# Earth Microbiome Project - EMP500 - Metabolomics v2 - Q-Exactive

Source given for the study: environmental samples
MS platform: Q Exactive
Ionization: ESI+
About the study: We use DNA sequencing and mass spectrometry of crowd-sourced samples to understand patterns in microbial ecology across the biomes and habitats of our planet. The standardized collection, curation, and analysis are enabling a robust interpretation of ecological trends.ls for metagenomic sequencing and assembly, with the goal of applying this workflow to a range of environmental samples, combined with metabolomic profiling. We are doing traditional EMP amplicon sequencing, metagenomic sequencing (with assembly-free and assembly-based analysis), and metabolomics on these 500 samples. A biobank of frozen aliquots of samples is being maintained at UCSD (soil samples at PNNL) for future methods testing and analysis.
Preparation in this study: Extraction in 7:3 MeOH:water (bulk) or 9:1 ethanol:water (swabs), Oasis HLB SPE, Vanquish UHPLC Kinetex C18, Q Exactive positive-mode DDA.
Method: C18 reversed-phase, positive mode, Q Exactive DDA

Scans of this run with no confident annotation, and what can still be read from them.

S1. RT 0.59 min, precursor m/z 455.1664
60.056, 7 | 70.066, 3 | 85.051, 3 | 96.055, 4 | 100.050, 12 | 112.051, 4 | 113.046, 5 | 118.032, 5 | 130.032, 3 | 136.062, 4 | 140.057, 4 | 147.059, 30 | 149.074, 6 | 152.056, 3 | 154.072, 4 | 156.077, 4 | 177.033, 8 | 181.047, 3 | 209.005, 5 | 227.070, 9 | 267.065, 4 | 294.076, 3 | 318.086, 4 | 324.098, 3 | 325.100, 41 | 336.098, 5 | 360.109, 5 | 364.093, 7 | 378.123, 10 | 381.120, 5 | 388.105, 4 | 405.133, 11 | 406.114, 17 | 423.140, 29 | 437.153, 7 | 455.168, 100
Mass differences fit CH4O to 423.140. Small ions: 156.077 C6H10N3O2+, 112.051 C4H6N3O+, 100.050 C3H6N3O+, 96.055 C4H6N3+. No formula scored well. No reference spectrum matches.

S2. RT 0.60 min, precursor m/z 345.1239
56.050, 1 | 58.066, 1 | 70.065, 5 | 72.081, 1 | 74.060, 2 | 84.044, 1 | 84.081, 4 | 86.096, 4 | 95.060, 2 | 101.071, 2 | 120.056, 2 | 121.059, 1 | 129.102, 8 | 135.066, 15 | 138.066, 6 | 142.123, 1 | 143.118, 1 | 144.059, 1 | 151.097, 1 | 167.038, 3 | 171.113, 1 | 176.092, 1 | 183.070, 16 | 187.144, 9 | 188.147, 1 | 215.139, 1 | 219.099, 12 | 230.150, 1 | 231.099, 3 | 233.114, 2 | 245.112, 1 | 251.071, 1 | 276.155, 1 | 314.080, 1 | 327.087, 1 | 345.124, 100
Small ions: 171.113 C8H15N2O2+, 143.118 C7H15N2O+, 138.066 C6H8N3O+, 135.066 C6H7N4+, 129.102 C6H13N2O+, 120.056 C6H6N3+, 101.071 C4H9N2O+, 95.060 C5H7N2+, 86.096 C5H12N+, 84.081 C5H10N+, 84.044 C4H6NO+, 74.060 C3H8NO+, 72.081 C4H10N+, 70.065 C4H8N+, 56.050 C3H6N+. No formula scored well. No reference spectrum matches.

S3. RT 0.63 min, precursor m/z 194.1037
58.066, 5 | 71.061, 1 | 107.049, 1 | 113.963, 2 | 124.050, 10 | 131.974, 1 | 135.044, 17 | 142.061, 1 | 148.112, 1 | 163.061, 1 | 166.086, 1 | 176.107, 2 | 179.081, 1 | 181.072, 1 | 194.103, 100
Ion formula C8H12N5O+; adduct and structure open.

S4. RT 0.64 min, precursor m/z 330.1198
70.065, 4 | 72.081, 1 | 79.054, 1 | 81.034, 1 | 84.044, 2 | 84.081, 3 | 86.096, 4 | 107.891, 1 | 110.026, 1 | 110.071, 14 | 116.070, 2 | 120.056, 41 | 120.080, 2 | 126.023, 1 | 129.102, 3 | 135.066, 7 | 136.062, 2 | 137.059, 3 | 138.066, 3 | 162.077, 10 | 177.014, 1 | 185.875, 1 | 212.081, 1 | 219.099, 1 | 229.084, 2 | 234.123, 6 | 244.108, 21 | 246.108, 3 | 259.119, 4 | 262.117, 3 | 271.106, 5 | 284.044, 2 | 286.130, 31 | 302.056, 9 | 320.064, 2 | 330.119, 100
Likely formula C15H15N5O4 ([M+H]+, ion C15H16N5O4+). Confidence 0.82.
Peak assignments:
m/z 330.119 precursor
m/z 286.130 C14H16N5O2+ loss of CO2
m/z 271.106 C13H13N5O2+•
m/z 259.119 C13H15N4O2+ loss of C2HNO2
m/z 244.108 C13H14N3O2+ loss of C2H2N2O2
m/z 234.123 C12H16N3O2+ loss of C3N2O2
m/z 162.077 C7H8N5+ loss of C8H8O4
m/z 138.066 C6H8N3O+ loss of C9H8N2O3
m/z 137.059 C8H9O2+ loss of C7H7N5O2
m/z 136.062 C5H6N5+ loss of C10H10O4
m/z 135.066 C6H7N4+ loss of C9H9NO4
m/z 120.080 C8H10N+
m/z 120.056 C6H6N3+
m/z 116.070 C5H10NO2+
m/z 110.071 C5H8N3+
m/z 84.081 C5H10N+
m/z 84.044 C4H6NO+
m/z 70.065 C4H8N+

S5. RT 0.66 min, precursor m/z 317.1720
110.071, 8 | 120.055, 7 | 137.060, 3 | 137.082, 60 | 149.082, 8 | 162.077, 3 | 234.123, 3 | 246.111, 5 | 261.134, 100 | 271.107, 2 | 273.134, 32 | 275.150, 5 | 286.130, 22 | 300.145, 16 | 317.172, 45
Likely formula C15H20N6O2 ([M+H]+, ion C15H21N6O2+). Confidence 0.70.
Peak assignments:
m/z 317.172 precursor
m/z 300.145 C15H18N5O2+ loss of NH3
m/z 286.130 C14H16N5O2+ loss of CH5N
m/z 275.150 C14H19N4O2+ loss of CH2N2
m/z 273.134 C14H17N4O2+ loss of CH4N2
m/z 261.134 C13H17N4O2+ loss of C2H4N2
m/z 149.082 C7H9N4+ loss of C8H12N2O2
m/z 137.082 C6H9N4+ loss of C9H12N2O2
m/z 120.055 C6H6N3+ loss of C9H15N3O2
m/z 110.071 C5H8N3+

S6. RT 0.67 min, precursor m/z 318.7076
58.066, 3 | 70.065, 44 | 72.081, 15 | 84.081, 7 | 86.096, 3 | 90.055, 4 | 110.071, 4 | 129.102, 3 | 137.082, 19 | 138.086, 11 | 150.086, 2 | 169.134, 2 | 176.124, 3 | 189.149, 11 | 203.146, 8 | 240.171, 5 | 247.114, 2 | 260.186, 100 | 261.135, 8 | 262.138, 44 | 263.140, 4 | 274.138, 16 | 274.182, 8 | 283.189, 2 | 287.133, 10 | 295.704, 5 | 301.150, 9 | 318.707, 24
Small ions: 84.081 C5H10N+, 72.081 C4H10N+, 70.065 C4H8N+. No formula scored well. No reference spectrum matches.

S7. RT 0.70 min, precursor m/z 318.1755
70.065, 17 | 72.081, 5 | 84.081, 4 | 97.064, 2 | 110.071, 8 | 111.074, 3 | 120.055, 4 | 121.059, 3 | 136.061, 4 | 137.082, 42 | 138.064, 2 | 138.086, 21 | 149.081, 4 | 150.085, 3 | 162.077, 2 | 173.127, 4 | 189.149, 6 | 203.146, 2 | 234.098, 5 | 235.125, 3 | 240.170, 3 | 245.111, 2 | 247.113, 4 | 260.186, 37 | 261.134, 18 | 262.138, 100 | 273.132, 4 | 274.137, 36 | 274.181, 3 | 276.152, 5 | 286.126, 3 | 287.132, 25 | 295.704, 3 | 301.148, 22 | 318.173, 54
Tentative composition C15H21N6O2+. What was isolated is the M+1 isotope of that ion.

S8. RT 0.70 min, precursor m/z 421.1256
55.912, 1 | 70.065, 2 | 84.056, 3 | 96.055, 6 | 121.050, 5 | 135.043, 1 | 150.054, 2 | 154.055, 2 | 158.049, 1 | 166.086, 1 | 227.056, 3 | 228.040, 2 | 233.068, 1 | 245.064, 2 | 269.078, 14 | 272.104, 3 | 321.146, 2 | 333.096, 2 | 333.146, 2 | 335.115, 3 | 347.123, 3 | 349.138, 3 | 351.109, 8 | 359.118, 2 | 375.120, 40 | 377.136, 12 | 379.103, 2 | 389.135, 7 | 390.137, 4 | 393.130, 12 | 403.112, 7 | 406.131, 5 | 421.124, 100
Mass differences fit CO to 393.130, CO2 to 377.136, CH2O2 to 375.120. Tentative formulas, best first: C20H17N6O5+ 0.70. The first would be C20H16N6O5 as [M+H]+. Under C20H17N6O5+: assigned ions: 393.130 C19H17N6O4+, 379.103 C19H15N4O5+, 377.136 C19H17N6O3+, 375.120 C19H15N6O3+, 351.109 C18H15N4O4+, 335.115 C18H15N4O3+, 333.146 C18H17N6O+, 269.078 C12H9N6O2+, 227.056 C11H7N4O2+, 150.054 C8H8NO2+, 96.055 C4H6N3+, 84.056 C3H6N3+, 70.065 C4H8N+. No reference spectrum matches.
